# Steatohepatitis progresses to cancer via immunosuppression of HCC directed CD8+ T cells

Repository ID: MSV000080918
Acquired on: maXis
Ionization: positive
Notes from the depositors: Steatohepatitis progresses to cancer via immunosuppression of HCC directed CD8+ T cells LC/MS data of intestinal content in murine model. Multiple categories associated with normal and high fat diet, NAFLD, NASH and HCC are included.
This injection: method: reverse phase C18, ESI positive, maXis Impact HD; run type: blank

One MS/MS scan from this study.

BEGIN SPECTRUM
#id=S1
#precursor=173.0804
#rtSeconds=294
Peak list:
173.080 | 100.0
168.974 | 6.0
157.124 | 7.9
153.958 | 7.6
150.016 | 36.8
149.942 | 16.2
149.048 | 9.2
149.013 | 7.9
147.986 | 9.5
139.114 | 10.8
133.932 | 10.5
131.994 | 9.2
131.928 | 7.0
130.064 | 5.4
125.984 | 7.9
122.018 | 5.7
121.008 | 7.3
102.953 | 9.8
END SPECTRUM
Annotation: Ion formula probably C8H13O4+. The call may need more than this one scan.
